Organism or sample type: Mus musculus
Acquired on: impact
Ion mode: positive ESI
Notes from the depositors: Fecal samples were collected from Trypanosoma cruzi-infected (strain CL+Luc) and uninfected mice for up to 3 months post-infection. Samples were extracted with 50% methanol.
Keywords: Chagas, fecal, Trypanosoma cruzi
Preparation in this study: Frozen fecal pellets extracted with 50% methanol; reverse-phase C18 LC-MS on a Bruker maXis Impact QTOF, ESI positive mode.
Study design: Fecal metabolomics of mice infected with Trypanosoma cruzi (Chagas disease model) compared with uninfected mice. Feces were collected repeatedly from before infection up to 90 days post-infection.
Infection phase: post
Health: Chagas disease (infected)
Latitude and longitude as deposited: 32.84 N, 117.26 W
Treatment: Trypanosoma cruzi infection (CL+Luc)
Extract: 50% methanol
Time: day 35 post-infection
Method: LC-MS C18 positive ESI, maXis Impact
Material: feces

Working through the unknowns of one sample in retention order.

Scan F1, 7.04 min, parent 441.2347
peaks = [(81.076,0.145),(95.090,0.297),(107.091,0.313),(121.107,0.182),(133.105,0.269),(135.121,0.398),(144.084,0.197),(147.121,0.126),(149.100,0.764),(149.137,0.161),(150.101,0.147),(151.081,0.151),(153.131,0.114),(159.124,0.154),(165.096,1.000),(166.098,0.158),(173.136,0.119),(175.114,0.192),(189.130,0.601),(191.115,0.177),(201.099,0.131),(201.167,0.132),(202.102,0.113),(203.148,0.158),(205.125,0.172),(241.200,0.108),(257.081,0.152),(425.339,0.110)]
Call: Low-mass fragments fit 159.124 C6H15N4O+.

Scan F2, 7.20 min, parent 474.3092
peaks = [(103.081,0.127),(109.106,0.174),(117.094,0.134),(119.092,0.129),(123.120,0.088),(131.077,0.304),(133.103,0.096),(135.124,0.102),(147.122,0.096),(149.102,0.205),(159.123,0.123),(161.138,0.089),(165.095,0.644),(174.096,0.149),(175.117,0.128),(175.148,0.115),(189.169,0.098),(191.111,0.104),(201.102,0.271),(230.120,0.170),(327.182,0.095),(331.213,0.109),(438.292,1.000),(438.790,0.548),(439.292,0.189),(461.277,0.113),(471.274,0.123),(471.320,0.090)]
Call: Losses from the precursor: 2 H2O to 438.292. Low-mass fragments fit 133.103 C10H13+.

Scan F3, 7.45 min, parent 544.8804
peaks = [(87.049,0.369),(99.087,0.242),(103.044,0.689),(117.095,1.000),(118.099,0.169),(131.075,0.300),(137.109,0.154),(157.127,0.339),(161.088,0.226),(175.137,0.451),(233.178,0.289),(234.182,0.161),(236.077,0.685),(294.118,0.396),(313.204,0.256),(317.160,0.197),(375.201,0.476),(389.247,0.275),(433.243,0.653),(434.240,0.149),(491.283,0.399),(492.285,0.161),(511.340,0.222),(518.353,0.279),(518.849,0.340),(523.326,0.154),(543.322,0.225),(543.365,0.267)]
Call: Low-mass fragments fit 137.109 C8H13N2+.
